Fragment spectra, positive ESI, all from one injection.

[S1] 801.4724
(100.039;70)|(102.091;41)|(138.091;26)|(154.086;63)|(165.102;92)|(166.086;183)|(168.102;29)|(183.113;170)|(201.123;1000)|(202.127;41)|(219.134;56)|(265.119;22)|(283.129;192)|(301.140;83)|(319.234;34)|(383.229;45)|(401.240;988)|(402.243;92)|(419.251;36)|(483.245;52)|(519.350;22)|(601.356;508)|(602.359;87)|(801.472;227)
Ion formula probably C36H65N8O12+. (p = 0.75). RT 195 s.
Assigned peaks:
100.039 C4H6NO2+
102.091 C5H12NO+
154.086 C8H12NO2+
165.102 C9H13N2O+
166.086 C9H12NO2+
183.113 C9H15N2O2+
201.123 C9H17N2O3+
219.134 C9H19N2O4+
283.129 C13H19N2O5+
301.140 C13H21N2O6+
801.472 C36H65N8O12+ (precursor)

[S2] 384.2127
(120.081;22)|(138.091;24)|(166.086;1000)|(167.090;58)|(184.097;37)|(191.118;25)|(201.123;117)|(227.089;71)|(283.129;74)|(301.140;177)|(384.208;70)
Ion formula probably C18H30N3O6+. (p = 0.58). RT 193 s.
Assigned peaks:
166.086 C9H12NO2+
201.123 C9H17N2O3+ (C9H13NO3 lost)
283.129 C13H19N2O5+ (C5H11NO lost)
301.140 C13H21N2O6+ (C5H9N lost)
384.208 C18H30N3O6+ (precursor)

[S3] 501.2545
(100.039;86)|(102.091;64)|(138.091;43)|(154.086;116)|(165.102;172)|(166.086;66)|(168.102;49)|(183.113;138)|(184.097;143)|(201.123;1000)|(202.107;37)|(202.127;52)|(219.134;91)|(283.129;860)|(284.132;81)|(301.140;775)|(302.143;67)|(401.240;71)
Ion C22H37N4O9+, likely [M+H]+ of C22H36N4O9; structure open. (p = 0.89). RT 206 s.
Assigned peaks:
100.039 C4H6NO2+
102.091 C5H12NO+
138.091 C8H12NO+
154.086 C8H12NO2+
165.102 C9H13N2O+
166.086 C9H12NO2+
168.102 C9H14NO2+
183.113 C9H15N2O2+
184.097 C9H14NO3+
201.123 C9H17N2O3+
219.134 C9H19N2O4+
283.129 C13H19N2O5+
301.140 C13H21N2O6+
401.240 C18H33N4O6+ (C4H4O3 lost)
Possible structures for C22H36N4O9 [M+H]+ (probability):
0.16 O=C1CCC(=O)OC(=O)CCC(=O)N(O)CCCCCNC(=O)CCC(=O)N(O)CCCCCN1 (in silico)
0.84 not listed

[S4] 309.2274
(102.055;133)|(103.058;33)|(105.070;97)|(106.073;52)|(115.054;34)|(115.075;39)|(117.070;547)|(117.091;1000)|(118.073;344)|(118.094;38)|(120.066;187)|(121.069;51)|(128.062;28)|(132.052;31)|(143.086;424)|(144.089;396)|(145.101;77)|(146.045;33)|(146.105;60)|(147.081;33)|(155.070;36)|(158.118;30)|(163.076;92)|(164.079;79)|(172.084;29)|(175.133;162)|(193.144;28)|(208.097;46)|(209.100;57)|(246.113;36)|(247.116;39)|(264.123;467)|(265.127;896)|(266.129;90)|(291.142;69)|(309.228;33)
[M+H]+ of C15H32O6; a weak lead is PPG (5), CC(O)COC(C)COC(C)COC(C)COC(C)CO or something close to it. RT 209 s.

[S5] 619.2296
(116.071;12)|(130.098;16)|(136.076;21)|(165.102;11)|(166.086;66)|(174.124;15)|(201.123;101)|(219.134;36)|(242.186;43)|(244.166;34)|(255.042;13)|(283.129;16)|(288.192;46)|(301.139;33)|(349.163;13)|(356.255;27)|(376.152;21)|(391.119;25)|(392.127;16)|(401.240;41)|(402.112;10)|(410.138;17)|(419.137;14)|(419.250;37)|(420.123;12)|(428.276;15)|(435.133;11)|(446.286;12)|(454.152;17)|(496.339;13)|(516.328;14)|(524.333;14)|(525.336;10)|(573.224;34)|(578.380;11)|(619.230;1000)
Losses from the precursor: CH2O2 to 573.224. Small ions: 174.124 C7H16N3O2+, 165.102 C9H13N2O+, 136.076 C8H10NO+, 130.098 C5H12N3O+, 116.071 C5H10NO2+. Possible markers: 136.076 (tyrosine immonium). Formula candidates: C21H39N4O17+ (score 0.20, explains 100%). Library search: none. RT 201 s.

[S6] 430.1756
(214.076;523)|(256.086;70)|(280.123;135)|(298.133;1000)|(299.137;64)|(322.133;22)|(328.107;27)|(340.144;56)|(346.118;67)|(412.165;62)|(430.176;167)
Losses from the precursor: C5H8O4 to 298.133. No confident formula. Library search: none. RT 193 s.

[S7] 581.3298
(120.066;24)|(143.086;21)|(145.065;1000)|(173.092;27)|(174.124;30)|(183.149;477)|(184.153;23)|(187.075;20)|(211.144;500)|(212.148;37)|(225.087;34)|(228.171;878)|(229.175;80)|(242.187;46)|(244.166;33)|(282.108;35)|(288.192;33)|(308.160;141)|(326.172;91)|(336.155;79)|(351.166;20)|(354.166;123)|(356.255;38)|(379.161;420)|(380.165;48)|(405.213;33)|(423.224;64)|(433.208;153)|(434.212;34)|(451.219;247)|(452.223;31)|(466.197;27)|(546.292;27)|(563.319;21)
Ion formula probably C27H45N6O8+. (p = 0.55). RT 212 s.
Assigned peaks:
145.065 C10H9O+
183.149 C10H19N2O+
211.144 C11H19N2O2+
228.171 C11H22N3O2+
242.187 C12H24N3O2+
308.160 C15H22N3O4+
326.172 C15H24N3O5+
336.155 C16H22N3O5+
354.166 C16H24N3O6+
379.161 C17H23N4O6+
423.224 C20H31N4O6+ (C7H14N2O2 lost)
433.208 C21H29N4O6+ (C6H16N2O2 lost)
451.219 C21H31N4O7+ (C6H14N2O lost)

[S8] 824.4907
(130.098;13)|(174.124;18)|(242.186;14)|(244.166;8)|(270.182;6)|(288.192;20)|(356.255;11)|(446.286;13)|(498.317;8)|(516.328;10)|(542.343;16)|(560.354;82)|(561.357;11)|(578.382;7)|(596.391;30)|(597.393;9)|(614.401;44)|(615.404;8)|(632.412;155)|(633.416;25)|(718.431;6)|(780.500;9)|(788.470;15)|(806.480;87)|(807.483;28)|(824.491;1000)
Losses from the precursor: H2O to 806.480. Small ions: 174.124 C7H16N3O2+, 130.098 C5H12N3O+. No confident formula. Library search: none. RT 202 s.

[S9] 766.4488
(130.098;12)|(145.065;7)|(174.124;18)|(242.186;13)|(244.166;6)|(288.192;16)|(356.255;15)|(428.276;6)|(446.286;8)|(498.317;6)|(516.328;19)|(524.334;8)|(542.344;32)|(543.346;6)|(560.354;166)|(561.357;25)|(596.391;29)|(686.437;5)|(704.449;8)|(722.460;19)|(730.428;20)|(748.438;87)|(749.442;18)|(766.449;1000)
Losses from the precursor: H2O to 748.438, 2 H2O to 730.428, CO2 to 722.460. Small ions: 174.124 C7H16N3O2+, 130.098 C5H12N3O+. No confident formula. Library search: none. RT 202 s.

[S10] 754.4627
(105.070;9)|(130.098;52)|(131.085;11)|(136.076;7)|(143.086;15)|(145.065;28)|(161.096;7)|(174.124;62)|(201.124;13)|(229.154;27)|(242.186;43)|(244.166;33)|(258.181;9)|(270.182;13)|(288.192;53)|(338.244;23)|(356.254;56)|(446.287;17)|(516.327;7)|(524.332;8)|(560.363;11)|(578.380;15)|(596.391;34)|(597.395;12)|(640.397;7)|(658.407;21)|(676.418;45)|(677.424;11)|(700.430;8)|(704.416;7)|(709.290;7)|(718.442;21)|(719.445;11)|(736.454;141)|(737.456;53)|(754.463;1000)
Losses from the precursor: H2O to 736.454, 2 H2O to 718.442, C6H6 to 676.418. Small ions: 174.124 C7H16N3O2+, 143.086 C11H11+, 131.085 C10H11+, 130.098 C5H12N3O+, 105.070 C8H9+. Formula candidates: C42H64N3O9+ (score 0.49, explains 94%). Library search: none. RT 197 s.

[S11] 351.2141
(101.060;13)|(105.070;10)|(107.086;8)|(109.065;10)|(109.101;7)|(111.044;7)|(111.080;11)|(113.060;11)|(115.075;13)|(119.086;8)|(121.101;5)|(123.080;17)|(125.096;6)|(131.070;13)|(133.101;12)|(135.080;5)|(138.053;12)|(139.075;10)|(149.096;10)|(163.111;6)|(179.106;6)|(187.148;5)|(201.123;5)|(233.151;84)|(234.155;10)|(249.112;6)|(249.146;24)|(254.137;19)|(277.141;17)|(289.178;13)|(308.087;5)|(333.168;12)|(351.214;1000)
Small ions: 149.096 C10H13O+, 135.080 C9H11O+, 133.101 C10H13+, 131.070 C6H11O3+, 125.096 C8H13O+, 123.080 C8H11O+, 121.101 C9H13+, 119.086 C9H11+, 115.075 C6H11O2+, 113.060 C6H9O2+, 111.080 C7H11O+, 111.044 C6H7O2+, 109.101 C8H13+, 109.065 C7H9O+, 107.086 C8H11+, 105.070 C8H9+, 101.060 C5H9O2+. No confident formula. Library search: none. RT 211 s.

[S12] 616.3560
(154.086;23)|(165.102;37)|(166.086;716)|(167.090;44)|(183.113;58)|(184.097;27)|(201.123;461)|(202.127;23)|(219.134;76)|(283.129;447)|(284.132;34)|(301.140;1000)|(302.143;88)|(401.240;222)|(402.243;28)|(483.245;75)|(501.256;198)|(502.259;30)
Ion C28H50N5O10+, likely [M+H]+ of C28H49N5O10; structure open. (p = 0.77). RT 208 s.
Assigned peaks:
166.086 C9H12NO2+
183.113 C9H15N2O2+
201.123 C9H17N2O3+
219.134 C9H19N2O4+
283.129 C13H19N2O5+
301.140 C13H21N2O6+
483.245 C22H35N4O8+ (C6H15NO2 lost)
501.256 C22H37N4O9+ (C6H13NO lost)

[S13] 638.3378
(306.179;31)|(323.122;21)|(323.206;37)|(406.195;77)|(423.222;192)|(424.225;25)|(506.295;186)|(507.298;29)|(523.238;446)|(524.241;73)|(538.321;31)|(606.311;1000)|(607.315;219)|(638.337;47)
Ion C28H49N5NaO10+, likely [M+Na]+ of C28H49N5O10; structure open. This ion alone may not settle the call. (p = 0.72). RT 208 s.
Assigned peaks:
406.195 C18H29N3NaO6+
506.295 C23H41N5NaO6+ (C5H8O4 lost)
523.238 C22H36N4NaO9+ (C6H13NO lost)
606.311 C27H45N5NaO9+ (CH4O lost)
638.337 C28H49N5NaO10+ (precursor)

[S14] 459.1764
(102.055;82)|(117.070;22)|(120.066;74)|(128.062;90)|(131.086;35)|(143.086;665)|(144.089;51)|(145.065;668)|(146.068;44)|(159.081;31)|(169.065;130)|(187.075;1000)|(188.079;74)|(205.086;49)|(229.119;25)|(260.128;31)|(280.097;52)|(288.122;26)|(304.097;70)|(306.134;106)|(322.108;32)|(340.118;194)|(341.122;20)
Formula candidates: C23H27N2O8+ (score 0.80, explains 96%). If right, neutral C23H26N2O8, [M+H]+. Under C23H27N2O8+: main product ions: 340.118 C19H18NO5+, 306.134 C16H20NO5+, 280.097 C17H14NO3+, 205.086 C12H13O3+, 187.075 C12H11O2+, 169.065 C12H9O+, 145.065 C10H9O+, 143.086 C11H11+, 120.066 C4H10NO3+, 102.055 C4H8NO2+. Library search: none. RT 193 s.

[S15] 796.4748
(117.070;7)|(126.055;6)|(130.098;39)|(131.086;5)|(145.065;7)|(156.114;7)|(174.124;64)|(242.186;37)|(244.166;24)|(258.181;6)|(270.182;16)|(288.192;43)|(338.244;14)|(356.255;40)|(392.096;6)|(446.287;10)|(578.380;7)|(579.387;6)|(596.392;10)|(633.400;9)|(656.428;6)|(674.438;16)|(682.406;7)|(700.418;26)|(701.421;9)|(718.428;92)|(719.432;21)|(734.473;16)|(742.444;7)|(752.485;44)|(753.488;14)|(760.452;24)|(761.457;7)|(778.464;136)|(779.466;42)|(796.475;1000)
Losses from the precursor: H2O to 778.464, 2 H2O to 760.452, CO2 to 752.485, C6H6 to 718.428. Small ions: 174.124 C7H16N3O2+, 130.098 C5H12N3O+, 117.070 C9H9+. No confident formula. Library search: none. RT 213 s.

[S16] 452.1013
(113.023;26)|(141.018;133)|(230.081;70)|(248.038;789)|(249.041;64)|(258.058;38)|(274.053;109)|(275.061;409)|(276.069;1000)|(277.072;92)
Losses from the precursor: C6H8O6 to 276.069. Small ions: 141.018 C6H5O4+. No confident formula. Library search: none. RT 201 s.

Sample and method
Organism or sample type: Streptomyces sp.
Instrument: Q Exactive
Study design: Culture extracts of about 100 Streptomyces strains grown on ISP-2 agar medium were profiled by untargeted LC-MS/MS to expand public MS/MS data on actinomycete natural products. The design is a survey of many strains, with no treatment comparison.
Medium: ISP-2 agar
Material: culture extract
Time: 14 days
Extract: methanol
Method: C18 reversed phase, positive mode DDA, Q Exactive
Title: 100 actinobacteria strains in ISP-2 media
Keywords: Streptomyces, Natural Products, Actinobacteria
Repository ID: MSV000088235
